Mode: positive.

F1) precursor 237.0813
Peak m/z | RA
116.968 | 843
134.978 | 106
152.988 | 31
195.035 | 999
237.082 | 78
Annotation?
Reads as calcium adduct ion (CaC8H21O3S+). Confidence 0.93. Observed at 39.4 min.

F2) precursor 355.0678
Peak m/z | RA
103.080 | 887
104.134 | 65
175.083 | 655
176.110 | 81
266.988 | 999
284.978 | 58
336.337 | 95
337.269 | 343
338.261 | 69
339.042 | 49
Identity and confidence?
Likely siloxane background ion. A better scan would help confirm this. Confidence 0.93. Observed at 39.6 min.

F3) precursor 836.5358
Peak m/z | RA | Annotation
95.085 | 170 | C7H11+
109.101 | 132 | C8H13+
119.085 | 105 | C9H11+
131.085 | 122 | C10H11+
184.072 | 583 | C5H15NO4P+
207.997 | 554 | 
341.303 | 272 | C21H41O3+
651.530 | 999 | 
652.595 | 117 | 
748.489 | 192 | C42H71NO8P+ (C4H8O2 lost)
Best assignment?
Ion formula C46H79NO10P+; adduct and structure open. Class: Glycerophospholipids. Confidence 1.00. Observed at 39.6 min.

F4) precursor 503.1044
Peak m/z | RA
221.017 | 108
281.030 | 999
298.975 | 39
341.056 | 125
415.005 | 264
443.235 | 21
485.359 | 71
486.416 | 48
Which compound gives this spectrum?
Likely siloxane background ion. A better scan would help confirm this. Confidence 0.93. Observed at 39.6 min.

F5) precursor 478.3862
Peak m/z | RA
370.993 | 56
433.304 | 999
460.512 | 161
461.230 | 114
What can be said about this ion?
Best ion formula, uncertain: C29H52NO4+. Much of the strong signal is not assigned to this ion. Observed at 39.8 min.

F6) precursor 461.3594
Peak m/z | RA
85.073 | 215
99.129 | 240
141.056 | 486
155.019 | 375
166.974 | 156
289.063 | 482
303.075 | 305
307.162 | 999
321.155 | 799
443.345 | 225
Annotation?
Ion formula C29H49O4+; adduct and structure open. A better scan would help confirm this. Much of the strong signal is not assigned to this ion. Observed at 39.8 min.

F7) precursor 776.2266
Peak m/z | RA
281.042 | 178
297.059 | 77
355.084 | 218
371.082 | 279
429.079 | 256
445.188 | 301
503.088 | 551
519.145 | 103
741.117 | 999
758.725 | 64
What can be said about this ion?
Likely siloxane background ion. A better scan would help confirm this. Confidence 0.93. Observed at 40.0 min.

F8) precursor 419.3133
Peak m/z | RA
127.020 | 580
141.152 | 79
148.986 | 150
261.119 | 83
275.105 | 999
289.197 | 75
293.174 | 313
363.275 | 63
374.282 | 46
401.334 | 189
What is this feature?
Best ion formula, uncertain: C26H43O4+. A better scan would help confirm this. Much of the strong signal is not assigned to this ion. Observed at 40.2 min.

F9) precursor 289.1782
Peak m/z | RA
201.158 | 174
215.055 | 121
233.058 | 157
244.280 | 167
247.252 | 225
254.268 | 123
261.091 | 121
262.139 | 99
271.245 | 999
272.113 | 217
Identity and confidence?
Ion formula C18H25O3+; adduct and structure open. A better scan would help confirm this. Much of the strong signal is not assigned to this ion. Observed at 40.2 min.

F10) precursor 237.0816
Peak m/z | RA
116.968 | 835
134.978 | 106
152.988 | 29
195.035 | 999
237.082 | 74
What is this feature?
Reads as calcium adduct ion (CaC8H21O3S+). Confidence 0.93. Observed at 40.5 min.

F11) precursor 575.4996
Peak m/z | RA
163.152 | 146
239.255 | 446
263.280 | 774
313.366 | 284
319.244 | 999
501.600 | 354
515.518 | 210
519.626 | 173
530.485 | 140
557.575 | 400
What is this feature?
Ion formula C37H67O4+; adduct and structure open. A better scan would help confirm this. Much of the strong signal is not assigned to this ion. Observed at 40.5 min.

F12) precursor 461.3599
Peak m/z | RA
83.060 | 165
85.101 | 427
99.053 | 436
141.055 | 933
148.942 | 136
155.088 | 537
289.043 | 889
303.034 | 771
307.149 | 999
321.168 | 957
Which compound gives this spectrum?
Best ion formula, uncertain: C29H49O4+. This ion alone may not settle the call. Much of the strong signal is not assigned to this ion. Observed at 40.8 min.

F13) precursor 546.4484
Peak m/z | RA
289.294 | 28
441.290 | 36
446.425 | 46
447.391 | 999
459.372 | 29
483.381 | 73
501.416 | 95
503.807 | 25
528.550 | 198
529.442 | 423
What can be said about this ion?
Best ion formula, uncertain: C34H60NO4+. A better scan would help confirm this. Much of the strong signal is not assigned to this ion. Observed at 41.4 min.

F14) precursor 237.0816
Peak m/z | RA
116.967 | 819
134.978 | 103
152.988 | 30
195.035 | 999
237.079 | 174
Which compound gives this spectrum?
Reads as calcium adduct ion (CaC8H21O3S+). Confidence 0.93. Observed at 41.6 min.

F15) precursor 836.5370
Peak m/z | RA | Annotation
95.085 | 154 | C7H11+
120.965 | 111 | 
131.085 | 118 | C10H11+
184.072 | 482 | C5H15NO4P+
207.996 | 555 | 
341.303 | 201 | C21H41O3+
651.530 | 999 | 
652.596 | 140 | 
748.488 | 208 | C42H71NO8P+ (C4H8O2 lost)
749.497 | 140 | 
What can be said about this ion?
Ion formula C46H79NO10P+; adduct and structure open. Class: Glycerophospholipids. Confidence 1.00. Observed at 41.6 min.

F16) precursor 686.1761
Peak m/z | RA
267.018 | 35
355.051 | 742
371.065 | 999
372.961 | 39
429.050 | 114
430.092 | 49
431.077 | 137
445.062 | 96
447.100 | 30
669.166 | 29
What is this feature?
Likely siloxane background ion. A better scan would help confirm this. Confidence 0.93. Observed at 41.8 min.

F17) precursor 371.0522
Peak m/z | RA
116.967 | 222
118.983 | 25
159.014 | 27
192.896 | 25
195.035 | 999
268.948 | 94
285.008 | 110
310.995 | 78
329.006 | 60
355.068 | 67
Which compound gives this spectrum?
Likely metal adduct ion. Confidence 0.78. Observed at 41.9 min.

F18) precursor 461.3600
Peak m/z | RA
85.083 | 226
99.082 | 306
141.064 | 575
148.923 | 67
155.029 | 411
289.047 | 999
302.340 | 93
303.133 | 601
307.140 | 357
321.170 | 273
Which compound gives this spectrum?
Best ion formula, uncertain: C29H49O4+. This ion alone may not settle the call. Much of the strong signal is not assigned to this ion. Observed at 41.9 min.

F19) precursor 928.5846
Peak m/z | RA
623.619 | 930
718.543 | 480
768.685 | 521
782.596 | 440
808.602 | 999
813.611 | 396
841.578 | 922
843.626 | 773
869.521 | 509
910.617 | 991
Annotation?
Best ion formula, uncertain: C49H87NO13P+. This ion alone may not settle the call. Observed at 42.1 min.

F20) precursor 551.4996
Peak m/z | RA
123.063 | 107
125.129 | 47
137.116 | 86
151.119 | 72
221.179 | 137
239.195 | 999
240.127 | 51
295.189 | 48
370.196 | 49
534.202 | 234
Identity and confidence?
Ion formula C35H67O4+; adduct and structure open. A better scan would help confirm this. Observed at 42.3 min.

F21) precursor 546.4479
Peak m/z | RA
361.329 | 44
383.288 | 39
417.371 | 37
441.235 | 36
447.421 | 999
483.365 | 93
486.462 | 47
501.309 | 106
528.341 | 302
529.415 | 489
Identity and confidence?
Best ion formula, uncertain: C34H60NO4+. A better scan would help confirm this. Observed at 42.6 min.

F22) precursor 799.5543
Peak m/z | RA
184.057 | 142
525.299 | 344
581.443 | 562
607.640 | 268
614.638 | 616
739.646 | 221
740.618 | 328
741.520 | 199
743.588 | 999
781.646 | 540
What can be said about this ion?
Best ion formula, uncertain: C43H80N2O9P+. This ion alone may not settle the call. Much of the strong signal is not assigned to this ion. Observed at 42.6 min.

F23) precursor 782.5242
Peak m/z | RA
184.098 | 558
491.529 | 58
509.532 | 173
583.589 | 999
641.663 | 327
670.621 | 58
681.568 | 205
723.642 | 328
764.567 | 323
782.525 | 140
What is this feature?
Best ion formula, uncertain: C43H77NO9P+. A better scan would help confirm this. Observed at 42.7 min.

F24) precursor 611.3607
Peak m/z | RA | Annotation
355.068 | 24 | 
356.068 | 34 | 
443.174 | 132 | C28H28O3P+
499.236 | 999 | C32H36O3P+
555.299 | 198 | C36H44O3P+ (C4H8 lost)
Annotation?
Best ion formula, uncertain: C40H52O3P+. Class: Benzene and substituted derivatives. Confidence 0.66. Observed at 42.8 min.
Chance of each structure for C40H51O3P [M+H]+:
CC(C)(C)c1ccc(OP(Oc2ccc(-c3ccccc3)cc2)Oc2ccc(C(C)(C)C)cc2C(C)(C)C)c(C(C)(C)C)c1 (in silico): 10%
none of these: 90%

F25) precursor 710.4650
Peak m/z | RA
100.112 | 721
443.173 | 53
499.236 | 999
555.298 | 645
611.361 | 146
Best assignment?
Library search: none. Ranked ion formulas (unconfirmed): C35H68NO13+, score 0.28. Fragments with one fitting formula: 100.112 C6H14N+. Observed at 43.0 min.

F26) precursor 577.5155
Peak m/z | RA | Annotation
134.995 | 94 | 
151.048 | 91 | 
163.161 | 81 | 
221.233 | 81 | 
239.215 | 513 | 
247.239 | 205 | 
265.216 | 999 | C17H29O2+
321.240 | 340 | C20H33O3+
503.609 | 201 | 
559.489 | 229 | 
Which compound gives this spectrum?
Best ion formula, uncertain: C37H69O4+. Confidence 0.79. Observed at 43.2 min.

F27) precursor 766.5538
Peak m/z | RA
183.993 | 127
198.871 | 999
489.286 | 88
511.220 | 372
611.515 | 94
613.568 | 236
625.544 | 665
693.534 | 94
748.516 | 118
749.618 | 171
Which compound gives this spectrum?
Best ion formula, uncertain: C40H81NO10P+. Much of the strong signal is not assigned to this ion. Observed at 43.3 min.

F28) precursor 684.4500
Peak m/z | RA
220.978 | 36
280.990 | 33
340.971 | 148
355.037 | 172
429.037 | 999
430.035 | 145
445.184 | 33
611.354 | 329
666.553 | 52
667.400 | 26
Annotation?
Likely siloxane background ion. A better scan would help confirm this. Confidence 0.93. Observed at 43.4 min.

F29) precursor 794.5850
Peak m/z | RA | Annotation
95.085 | 48 | C7H11+
97.101 | 25 | 
109.101 | 35 | 
184.072 | 48 | C5H15NO4P+
198.973 | 134 | 
239.236 | 45 | C16H31O+
265.251 | 68 | C18H33O+
313.272 | 70 | C19H37O3+
339.288 | 83 | C21H39O3+
577.516 | 999 | C37H69O4+
Best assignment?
Best ion formula, uncertain: C42H85NO10P+. Observed at 43.7 min.

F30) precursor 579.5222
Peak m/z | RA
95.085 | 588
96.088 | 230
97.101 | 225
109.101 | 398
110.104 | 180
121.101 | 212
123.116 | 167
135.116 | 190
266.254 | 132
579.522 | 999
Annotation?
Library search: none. No confident formula. Fragments with one fitting formula: 135.116 C10H15+, 123.116 C9H15+, 121.101 C9H13+, 109.101 C8H13+, 97.101 C7H13+, 95.085 C7H11+. Observed at 43.8 min.

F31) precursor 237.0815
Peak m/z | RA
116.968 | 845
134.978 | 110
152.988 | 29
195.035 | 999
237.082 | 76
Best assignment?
Reads as calcium adduct ion (CaC8H21O3S+). Confidence 0.93. Observed at 43.8 min.

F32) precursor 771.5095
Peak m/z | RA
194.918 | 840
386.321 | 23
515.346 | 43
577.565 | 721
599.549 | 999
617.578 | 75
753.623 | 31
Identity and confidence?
Best ion formula, uncertain: C42H76O10P+. A better scan would help confirm this. Much of the strong signal is not assigned to this ion. Observed at 43.9 min.

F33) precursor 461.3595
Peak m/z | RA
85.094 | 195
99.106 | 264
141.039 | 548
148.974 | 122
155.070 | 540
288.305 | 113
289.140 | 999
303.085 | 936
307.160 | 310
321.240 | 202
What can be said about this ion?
Ion formula C29H49O4+; adduct and structure open. A better scan would help confirm this. Much of the strong signal is not assigned to this ion. Observed at 44.1 min.

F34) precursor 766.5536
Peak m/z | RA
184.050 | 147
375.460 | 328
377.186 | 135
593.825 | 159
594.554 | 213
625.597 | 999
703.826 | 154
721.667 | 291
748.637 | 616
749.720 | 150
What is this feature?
Best ion formula, uncertain: C40H81NO10P+. Much of the strong signal is not assigned to this ion. Observed at 44.3 min.

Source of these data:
Source: Mus musculus
Mass spectrometer: LTQ Orbitrap Velos Pro
Preparation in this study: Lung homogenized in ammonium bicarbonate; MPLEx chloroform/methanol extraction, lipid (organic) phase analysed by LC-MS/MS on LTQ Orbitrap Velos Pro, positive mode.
Sample metadata: material: lung; time: 1 days; method: lipidomics LC-MS/MS positive mode, LTQ Orbitrap Velos Pro
Project: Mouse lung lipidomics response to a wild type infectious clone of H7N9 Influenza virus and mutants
Tags: omics, lipidomics, H7N9
